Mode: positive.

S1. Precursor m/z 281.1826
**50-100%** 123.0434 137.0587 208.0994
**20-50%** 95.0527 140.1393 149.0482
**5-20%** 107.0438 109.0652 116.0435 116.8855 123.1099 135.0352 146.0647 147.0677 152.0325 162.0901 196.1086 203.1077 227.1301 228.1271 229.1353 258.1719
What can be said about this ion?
Tentatively Mefexamide, CCN(CC)CCNC(=O)COc1ccc(OC)cc1 (C15H24N2O3, [M+H]+). (p = 0.56). tR 3.2 min.
Peaks: 229.1353 = C14H17N2O+ loss of CH8O2; 203.1077 = C13H15O2+ loss of C2H10N2O; 162.0901 = C10H12NO+; 152.0325 = C7H6NO3+; 137.0587 = C8H9O2+; 123.0434 = C7H7O2+; 109.0652 = C7H9O+; 107.0438 = C2H7N2O3+
Chance of each structure for C15H24N2O3 [M+H]+: Mefexamide, CCN(CC)CCNC(=O)COc1ccc(OC)cc1 0.56; something else 0.44

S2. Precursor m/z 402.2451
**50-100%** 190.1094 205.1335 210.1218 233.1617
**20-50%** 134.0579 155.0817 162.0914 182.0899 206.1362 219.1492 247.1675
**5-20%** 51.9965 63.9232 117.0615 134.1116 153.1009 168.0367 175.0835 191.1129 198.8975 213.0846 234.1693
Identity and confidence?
[M+H]+ of C21H31N5O3, probably 5-Methylurapidil, COc1ccccc1N1CCN(CCCNc2c(C)c(=O)n(C)c(=O)n2C)CC1. (p = 0.79). tR 3.2 min.
Peaks: 247.1675 = C16H23O2+; 234.1693 = C12H20N5+; 219.1492 = C13H19N2O+ from *CCN1CCN(c2ccccc2OC)CC1; 210.1218 = C10H16N3O2+ from *CCCNc1c(C)c(=O)n(C)c(=O)n1C; 205.1335 = C12H17N2O+ from *CN1CCN(c2ccccc2OC)CC1; 182.0899 = C8H12N3O2+ from *CNc1c(C)c(=O)n(C)c(=O)n1C; 175.0835 = C5H11N4O3+; 162.0914 = C10H12NO+; 155.0817 = C7H11N2O2+ from *c1c(C)c(=O)n(C)c(=O)n1C; 153.1009 = C8H13N2O+
Chance of each structure for C21H31N5O3 [M+H]+: 5-Methylurapidil, COc1ccccc1N1CCN(CCCNc2c(C)c(=O)n(C)c(=O)n2C)CC1 0.79; something else 0.21

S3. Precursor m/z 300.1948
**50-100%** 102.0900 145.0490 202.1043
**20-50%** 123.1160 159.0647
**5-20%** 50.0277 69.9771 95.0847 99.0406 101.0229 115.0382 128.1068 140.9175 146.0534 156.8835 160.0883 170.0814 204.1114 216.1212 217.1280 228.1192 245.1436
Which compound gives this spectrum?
Likely magnesium adduct ion: MgC12H31NO4Na+. (p = 0.56). tR 3.1 min.

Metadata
Instrument: maXis
Run type: standard
Extract: methanol
Dose: 10 µM
Study: NIH Pharmacologically Active Library
Repository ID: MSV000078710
